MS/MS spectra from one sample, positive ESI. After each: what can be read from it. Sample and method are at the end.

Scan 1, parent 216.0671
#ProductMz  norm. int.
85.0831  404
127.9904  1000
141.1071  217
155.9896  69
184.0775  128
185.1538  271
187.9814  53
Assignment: Best ion formula, uncertain: C9H11FNO4+. Retention time: 2.8 min.

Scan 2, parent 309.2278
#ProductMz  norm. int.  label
99.0804  76  C6H11O+
117.0912  1000  C6H13O2+
175.1333  168  C9H19O3+
Assignment: [M+H]+ of C15H32O6; a weak lead is PPG (5), CC(O)COC(C)COC(C)COC(C)COC(C)CO or something close to it. Class: Organooxygen compounds. Confidence 0.50. Retention time: 2.9 min.
Ranked candidates for C15H32O6 [M+H]+: PPG (5), CC(O)COC(C)COC(C)COC(C)COC(C)CO (0.20) | OCCCOCCCOCCCOCCCOCCCO (0.10) | CC(O)COCC(C)OC(C)COCC(C)OC(C)CO (0.08) | CC(O)COC(C)COCC(C)OCC(C)OCC(C)O (0.05) | CC(O)COCC(C)OCC(C)OCC(C)OCC(C)O (in silico) (0.03) | other (0.54)

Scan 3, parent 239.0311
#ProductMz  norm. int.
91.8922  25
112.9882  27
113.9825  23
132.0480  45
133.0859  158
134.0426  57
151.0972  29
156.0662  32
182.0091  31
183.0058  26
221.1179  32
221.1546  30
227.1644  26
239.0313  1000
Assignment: Formula: undetermined. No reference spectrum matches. Retention time: 3.1 min.

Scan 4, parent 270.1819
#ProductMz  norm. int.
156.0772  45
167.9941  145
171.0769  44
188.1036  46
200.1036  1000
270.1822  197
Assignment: Formula candidates: C13H24N3O3+ (83% of fragment height). The first would be C13H23N3O3 as [M+H]+. Assuming C13H24N3O3+: fragments: 200.1036 C8H14N3O3+, 188.1036 C7H14N3O3+, 171.0769 C7H11N2O3+, 156.0772 C6H10N3O2+. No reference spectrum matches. Retention time: 3.2 min.

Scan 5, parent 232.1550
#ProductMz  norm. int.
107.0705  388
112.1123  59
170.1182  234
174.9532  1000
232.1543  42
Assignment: The ion is C11H22NO4+. A better scan would help confirm this. Some main peaks are unassigned, so the spectrum may be mixed. Retention time: 3.2 min.

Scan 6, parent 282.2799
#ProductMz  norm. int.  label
95.0856  57  C7H11+
97.1012  98  C7H13+
100.0758  46  C5H10NO+
109.1014  52  C8H13+
111.1169  72  C8H15+
114.0914  86  C6H12NO+
121.1014  49  C9H13+
128.1071  66  C7H14NO+
135.1171  78  C10H15+
142.1229  56  C8H16NO+
149.1329  61  C11H17+
247.2425  243  C18H31+ (H2O + NH3 lost)
265.2531  221  C18H33O+ (NH3 lost)
282.2797  1000  precursor
Assignment: A weak lead: FA 18:1 amide, C18H35NO, [M+H]+. Confidence 0.61. Retention time: 3.2 min.

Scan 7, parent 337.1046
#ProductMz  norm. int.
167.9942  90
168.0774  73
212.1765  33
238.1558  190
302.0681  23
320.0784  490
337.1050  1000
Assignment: Mass differences fit NH3 to 320.0784. Small ions: 168.0774 C7H10N3O2+. Formula: undetermined. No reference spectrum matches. Retention time: 3.3 min.

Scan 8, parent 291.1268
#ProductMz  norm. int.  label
113.0422  79  C6H9S+
129.0372  138  C6H9OS+
157.0323  46  C7H9O2S+
175.0430  65  C7H11O3S+
185.0274  411
189.0587  243  C8H13O3S+
203.0381  48  C8H11O4S+ (C5H12O lost)
217.0536  1000  C9H13O4S+ (C4H10O lost)
235.0643  401  C9H15O5S+ (C4H8 lost)
259.1007  162  C12H19O4S+ (CH4O lost)
291.1271  448  precursor
Assignment: Best ion formula, uncertain: C13H23O5S+. Confidence 0.66. Retention time: 3.3 min.

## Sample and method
Species: Homo sapiens
Instrument: LTQ Orbitrap Velos
Sample: material: cells; treatment: mock infection; strain: HEK293T-ACE2
Dataset: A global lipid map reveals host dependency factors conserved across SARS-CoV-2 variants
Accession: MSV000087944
